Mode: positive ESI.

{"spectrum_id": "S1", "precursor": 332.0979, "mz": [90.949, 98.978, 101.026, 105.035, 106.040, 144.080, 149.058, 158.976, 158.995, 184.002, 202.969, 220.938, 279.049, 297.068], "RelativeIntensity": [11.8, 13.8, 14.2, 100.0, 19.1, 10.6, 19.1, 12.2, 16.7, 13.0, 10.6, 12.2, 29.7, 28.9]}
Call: Composition C13H18NO9+; not identified further. A better scan would help confirm this. Retention time: 97 s.

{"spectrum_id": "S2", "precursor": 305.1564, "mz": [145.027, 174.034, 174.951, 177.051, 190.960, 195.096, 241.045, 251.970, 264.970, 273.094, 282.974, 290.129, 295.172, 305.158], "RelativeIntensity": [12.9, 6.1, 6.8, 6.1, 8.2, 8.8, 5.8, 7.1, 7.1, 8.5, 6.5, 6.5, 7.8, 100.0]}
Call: Ion formula probably C12H26NaO7+. This ion alone may not settle the call. Retention time: 91 s.

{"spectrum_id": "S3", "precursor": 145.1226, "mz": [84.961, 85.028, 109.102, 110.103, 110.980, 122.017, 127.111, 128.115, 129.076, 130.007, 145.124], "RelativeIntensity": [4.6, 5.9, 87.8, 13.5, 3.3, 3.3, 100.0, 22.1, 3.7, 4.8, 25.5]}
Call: C8H17O2+; most likely C8H16O2 as [M+H]+. No structure assigned. A better scan would help confirm this. Retention time: 120 s.
Peaks:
  109.102 C8H13+
  127.111 C8H15O+

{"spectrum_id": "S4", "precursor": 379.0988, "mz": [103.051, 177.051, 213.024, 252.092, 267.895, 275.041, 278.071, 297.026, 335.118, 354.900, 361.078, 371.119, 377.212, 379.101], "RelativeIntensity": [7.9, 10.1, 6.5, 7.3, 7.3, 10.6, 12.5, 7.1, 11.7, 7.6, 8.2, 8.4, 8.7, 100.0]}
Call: Composition C16H20NaO9+; not identified further. This ion alone may not settle the call. Retention time: 129 s.

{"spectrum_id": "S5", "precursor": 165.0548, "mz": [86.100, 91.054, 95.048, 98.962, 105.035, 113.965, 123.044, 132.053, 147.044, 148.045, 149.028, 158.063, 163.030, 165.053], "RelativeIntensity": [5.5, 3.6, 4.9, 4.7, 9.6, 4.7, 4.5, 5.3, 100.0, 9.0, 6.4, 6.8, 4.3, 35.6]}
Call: Composition C9H9O3+; not identified further. Class: Cinnamic acids and derivatives. A better scan would help confirm this. Retention time: 92 s.
Peaks:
  95.048 C6H7O+
  123.044 C7H7O2+
  147.044 C9H7O2+
  165.053 precursor

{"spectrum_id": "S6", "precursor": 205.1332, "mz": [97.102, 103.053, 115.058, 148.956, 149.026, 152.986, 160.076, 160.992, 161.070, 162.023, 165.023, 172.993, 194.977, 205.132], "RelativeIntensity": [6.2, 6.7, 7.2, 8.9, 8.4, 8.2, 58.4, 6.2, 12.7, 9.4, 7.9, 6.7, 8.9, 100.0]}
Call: Ion formula probably C12H17N2O+. Retention time: 55 s.
Peaks:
  97.102 C7H13+
  103.053 C8H7+
  160.076 C10H10NO+
  161.070 C9H9N2O+
  205.132 precursor

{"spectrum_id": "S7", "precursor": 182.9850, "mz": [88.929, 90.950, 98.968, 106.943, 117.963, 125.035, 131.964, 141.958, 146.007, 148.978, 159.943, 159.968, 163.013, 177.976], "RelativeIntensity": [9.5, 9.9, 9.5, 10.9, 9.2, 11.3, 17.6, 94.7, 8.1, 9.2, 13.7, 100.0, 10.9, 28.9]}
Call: Reads as inorganic or metal-containing ion. A better scan would help confirm this. Retention time: 24 s.

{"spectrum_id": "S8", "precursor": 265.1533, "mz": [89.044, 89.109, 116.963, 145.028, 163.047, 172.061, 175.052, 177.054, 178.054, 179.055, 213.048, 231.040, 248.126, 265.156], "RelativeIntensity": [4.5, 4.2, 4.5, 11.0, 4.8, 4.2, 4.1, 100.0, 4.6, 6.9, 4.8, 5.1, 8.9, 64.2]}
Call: [M+H]+ of C14H20N2O3; probably Feruloylputrescine, COc1cc(C=CC(=O)NCCCCN)ccc1O or a near isomer. Retention time: 75 s.
Peaks:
  145.028 C9H5O2+
  177.054 C10H9O3+
  248.126 C14H18NO3+
  265.156 precursor
Candidates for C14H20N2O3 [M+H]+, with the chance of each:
  Feruloylputrescine, COc1cc(C=CC(=O)NCCCCN)ccc1O (45%)
  COc1ccc(C=CC(=O)NCCCCN)cc1O (18%)
  other (37%)

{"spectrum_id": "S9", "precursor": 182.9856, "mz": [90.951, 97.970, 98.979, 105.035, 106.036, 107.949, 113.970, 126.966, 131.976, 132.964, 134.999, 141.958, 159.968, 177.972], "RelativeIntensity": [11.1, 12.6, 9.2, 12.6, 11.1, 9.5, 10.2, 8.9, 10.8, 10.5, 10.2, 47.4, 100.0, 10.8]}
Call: Reads as inorganic or metal-containing ion. A better scan would help confirm this. Retention time: 66 s.

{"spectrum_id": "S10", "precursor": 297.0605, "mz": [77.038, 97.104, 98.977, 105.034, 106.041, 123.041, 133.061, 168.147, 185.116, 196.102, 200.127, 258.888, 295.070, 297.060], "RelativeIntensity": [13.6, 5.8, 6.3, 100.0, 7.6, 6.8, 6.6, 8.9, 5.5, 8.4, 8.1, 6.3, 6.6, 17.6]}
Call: C13H13O8+; most likely C13H12O8 as [M+H]+. No structure assigned. A better scan would help confirm this. Retention time: 79 s.
Peaks:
  77.038 C6H5+
  105.034 C7H5O+
  297.060 precursor
Candidates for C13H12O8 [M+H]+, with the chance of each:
  2-(2-benzoyloxy-2-oxoethyl)-2-hydroxybutanedioic acid, O=C(O)CC(O)(CC(=O)OC(=O)c1ccccc1)C(=O)O (8%)
  2-benzoyloxypropane-1,2,3-tricarboxylic acid, O=C(O)CC(CC(=O)O)(OC(=O)c1ccccc1)C(=O)O (5%)
  other (87%)

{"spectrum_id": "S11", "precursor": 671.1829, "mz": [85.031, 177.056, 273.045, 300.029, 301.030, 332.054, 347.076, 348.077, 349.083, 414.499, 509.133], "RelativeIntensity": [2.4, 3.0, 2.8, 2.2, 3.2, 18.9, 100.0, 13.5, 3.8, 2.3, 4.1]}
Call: C29H35O18+; most likely C29H34O18 as [M+H]+. No structure assigned. Class: Flavonoids. Retention time: 135 s.
Peaks:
  347.076 C17H15O8+
Candidates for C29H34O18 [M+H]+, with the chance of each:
  COc1cc(-c2oc3cc(O)c(OC)c(O)c3c(=O)c2OC2OC(COC3OC(CO)C(O)C(O)C3O)C(O)C(O)C2O)ccc1O (8%)
  Limocitrin 3-O-sophoroside, COc1cc(-c2oc3c(OC)c(O)cc(O)c3c(=O)c2OC2OC(CO)C(O)C(O)C2OC2OC(CO)C(O)C(O)C2O)ccc1O (3%)
  COc1cc(-c2oc3c(OC)c(O)cc(O)c3c(=O)c2OC2OC(COC3OC(CO)C(O)C(O)C3O)C(O)C(O)C2O)ccc1O (in silico) (3%)
  other (86%)

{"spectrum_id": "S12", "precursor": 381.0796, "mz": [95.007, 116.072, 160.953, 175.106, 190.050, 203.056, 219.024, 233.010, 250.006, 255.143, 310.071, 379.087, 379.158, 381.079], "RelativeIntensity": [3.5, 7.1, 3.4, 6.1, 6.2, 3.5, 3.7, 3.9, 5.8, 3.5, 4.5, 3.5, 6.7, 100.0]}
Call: Ion formula probably C12H22KO11+. This ion alone may not settle the call. Retention time: 18 s.

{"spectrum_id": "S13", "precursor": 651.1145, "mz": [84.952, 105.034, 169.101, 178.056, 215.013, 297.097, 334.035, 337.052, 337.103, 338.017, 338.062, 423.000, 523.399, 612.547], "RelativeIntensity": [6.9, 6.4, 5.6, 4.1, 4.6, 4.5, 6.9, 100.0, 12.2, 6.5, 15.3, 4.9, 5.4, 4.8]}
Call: Ion formula probably C26H28NaO18+. A better scan would help confirm this. Retention time: 83 s.
Peaks:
  105.034 C7H5O+
  169.101 C13H13+
  297.097 C14H17O7+

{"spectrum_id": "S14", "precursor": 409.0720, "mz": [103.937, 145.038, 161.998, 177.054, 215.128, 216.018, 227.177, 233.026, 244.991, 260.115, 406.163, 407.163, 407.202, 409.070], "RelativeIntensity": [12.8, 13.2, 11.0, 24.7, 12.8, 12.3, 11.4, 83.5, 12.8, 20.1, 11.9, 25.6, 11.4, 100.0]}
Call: Ion formula probably C16H18NaO11+. A better scan would help confirm this. Retention time: 100 s.

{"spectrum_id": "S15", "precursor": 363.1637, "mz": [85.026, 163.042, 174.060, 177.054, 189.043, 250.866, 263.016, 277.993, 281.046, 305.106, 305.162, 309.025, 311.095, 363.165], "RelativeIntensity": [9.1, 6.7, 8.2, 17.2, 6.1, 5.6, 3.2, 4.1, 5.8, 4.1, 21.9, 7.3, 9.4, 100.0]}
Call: Ion formula probably C15H24N4NaO5+. This ion alone may not settle the call. Retention time: 102 s.
Peaks:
  85.026 C2H6NaO2+
  177.054 C10H9O3+
  305.162 C15H21N4O3+
  363.165 precursor

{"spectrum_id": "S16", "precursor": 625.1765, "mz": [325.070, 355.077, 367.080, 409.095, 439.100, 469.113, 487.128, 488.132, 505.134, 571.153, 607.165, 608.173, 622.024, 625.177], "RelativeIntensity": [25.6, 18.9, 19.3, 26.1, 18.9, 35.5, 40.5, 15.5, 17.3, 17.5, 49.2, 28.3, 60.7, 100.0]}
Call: Composition C28H33O16+; not identified further. Retention time: 119 s.
Peaks:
  325.070 C18H13O6+
  355.077 C19H15O7+
  367.080 C20H15O7+
  409.095 C15H21O13+
  469.113 C17H25O15+
  487.128 C17H27O16+
  505.134 C24H25O12+
  607.165 C28H31O15+
  625.177 precursor

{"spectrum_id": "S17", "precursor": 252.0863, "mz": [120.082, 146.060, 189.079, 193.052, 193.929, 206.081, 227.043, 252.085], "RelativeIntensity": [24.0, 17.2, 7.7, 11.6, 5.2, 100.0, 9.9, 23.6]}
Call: [M+H]+ of C12H13NO5; best candidate, uncertain: n-carboxyacetyl-d-phenylalanine, O=C(O)CC(=O)NC(Cc1ccccc1)C(=O)O. Retention time: 120 s.
Peaks:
  120.082 C8H10N+
  146.060 C9H8NO+
  206.081 C11H12NO3+
  252.085 precursor
Candidates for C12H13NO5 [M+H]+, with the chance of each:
  n-carboxyacetyl-d-phenylalanine, O=C(O)CC(=O)NC(Cc1ccccc1)C(=O)O (66%)
  other (34%)

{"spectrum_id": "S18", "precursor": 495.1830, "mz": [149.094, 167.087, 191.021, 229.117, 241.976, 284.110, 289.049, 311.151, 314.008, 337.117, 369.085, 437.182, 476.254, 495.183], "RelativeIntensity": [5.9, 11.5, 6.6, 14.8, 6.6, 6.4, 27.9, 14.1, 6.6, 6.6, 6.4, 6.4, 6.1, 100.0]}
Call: Ion formula probably C24H31O11+. A better scan would help confirm this. Retention time: 130 s.

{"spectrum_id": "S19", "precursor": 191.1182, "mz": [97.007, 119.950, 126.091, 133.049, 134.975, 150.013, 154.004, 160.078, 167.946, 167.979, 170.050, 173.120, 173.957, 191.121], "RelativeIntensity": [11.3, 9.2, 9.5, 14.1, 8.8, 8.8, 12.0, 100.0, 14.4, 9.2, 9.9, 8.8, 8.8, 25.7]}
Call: Composition C11H15N2O+; not identified further. A better scan would help confirm this. Some main peaks are unassigned, so the spectrum may be mixed. Retention time: 46 s.

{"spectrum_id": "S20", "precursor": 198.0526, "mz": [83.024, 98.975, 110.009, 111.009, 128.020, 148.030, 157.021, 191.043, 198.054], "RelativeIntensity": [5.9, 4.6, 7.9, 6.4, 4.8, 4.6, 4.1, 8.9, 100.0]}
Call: Ion formula probably C7H13KNO3+. This ion alone may not settle the call. Retention time: 16 s.

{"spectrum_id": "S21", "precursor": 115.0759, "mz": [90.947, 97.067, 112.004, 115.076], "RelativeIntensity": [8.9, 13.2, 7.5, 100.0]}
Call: Ion formula probably C6H11O2+. Retention time: 91 s.

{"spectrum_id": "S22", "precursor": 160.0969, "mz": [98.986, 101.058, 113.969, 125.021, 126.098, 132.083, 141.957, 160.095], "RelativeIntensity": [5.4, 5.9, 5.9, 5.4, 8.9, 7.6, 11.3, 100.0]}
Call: Ion formula probably C7H14NO3+. A better scan would help confirm this. Retention time: 21 s.

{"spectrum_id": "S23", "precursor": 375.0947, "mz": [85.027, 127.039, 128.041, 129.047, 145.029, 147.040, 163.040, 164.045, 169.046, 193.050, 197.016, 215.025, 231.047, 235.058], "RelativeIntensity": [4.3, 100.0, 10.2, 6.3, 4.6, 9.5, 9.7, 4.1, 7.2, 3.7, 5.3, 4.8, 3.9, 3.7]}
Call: C15H19O11+; most likely C15H18O11 as [M+H]+. No structure assigned. A better scan would help confirm this. Retention time: 67 s.
Peaks:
  85.027 C4H5O2+
  127.039 C6H7O3+
  145.029 C9H5O2+
Candidates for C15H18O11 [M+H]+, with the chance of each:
  Cc1occc(=O)c1OC1OC(COC(=O)CC(=O)O)C(O)C(O)C1O (in silico) (17%)
  other (83%)

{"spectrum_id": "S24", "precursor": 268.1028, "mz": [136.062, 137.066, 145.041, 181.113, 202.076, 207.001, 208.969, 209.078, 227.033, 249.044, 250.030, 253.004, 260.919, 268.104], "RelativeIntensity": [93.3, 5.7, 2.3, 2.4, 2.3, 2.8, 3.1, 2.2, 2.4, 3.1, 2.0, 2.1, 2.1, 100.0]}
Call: Ion formula probably C10H14N5O4+. Retention time: 32 s.
Peaks:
  136.062 C5H6N5+
  268.104 precursor

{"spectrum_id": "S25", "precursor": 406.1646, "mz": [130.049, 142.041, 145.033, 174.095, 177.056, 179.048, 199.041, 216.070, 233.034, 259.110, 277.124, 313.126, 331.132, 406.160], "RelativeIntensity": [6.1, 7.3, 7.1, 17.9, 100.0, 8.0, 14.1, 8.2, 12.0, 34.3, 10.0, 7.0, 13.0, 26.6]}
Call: Ion formula probably C24H24NO5+. A better scan would help confirm this. Retention time: 100 s.
Peaks:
  130.049 C5H8NO3+
  177.056 C10H9O3+
  179.048 C13H7O+
  259.110 C19H15O+
  277.124 C19H17O2+
  331.132 C22H19O3+
  406.160 precursor

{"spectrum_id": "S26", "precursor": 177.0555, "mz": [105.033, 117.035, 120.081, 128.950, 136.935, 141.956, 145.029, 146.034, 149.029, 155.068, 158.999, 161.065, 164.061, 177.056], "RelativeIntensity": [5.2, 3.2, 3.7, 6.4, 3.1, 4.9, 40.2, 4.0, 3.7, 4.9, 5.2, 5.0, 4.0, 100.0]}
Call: Losses from the precursor: CH4O to 145.029. Formula candidates: C10H9O3+ (25% of fragment height). Assuming C10H9O3+: main product ions: 145.029 C9H5O2+, 105.033 C7H5O+. Retention time: 86 s.

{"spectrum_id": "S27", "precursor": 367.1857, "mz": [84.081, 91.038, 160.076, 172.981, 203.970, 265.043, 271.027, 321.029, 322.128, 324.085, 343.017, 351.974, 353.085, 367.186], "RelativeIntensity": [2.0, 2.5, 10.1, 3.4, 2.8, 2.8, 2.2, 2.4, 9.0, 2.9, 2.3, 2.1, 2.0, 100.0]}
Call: Composition C18H27N2O6+; not identified further. A better scan would help confirm this. Retention time: 41 s.

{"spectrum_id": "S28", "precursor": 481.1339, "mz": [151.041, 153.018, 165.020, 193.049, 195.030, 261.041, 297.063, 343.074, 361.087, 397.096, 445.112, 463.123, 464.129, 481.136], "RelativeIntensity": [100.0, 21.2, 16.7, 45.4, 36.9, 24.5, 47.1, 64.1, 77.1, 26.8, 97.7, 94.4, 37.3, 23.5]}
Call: Ion formula probably C22H25O12+. This ion alone may not settle the call. Retention time: 124 s.
Peaks:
  153.018 C7H5O4+
  193.049 C10H9O4+
  195.030 C9H7O5+
  261.041 C13H9O6+
  361.087 C18H17O8+
  445.112 C22H21O10+
  463.123 C22H23O11+
  481.136 precursor

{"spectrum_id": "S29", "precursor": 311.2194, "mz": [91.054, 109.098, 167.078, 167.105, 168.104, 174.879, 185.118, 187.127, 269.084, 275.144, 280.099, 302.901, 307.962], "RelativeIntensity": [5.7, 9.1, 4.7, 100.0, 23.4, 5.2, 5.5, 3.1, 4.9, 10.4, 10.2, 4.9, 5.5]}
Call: Formula candidates: C18H31O4+ (35% of fragment height). Retention time: 134 s.

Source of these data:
Organism: Citrus sinensis
Instrument: maXis 4G
Extract: ethanol (100%)
Material: leaf
Title: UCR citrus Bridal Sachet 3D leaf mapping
Tags: citrus, orange, HLB, greening, leaf
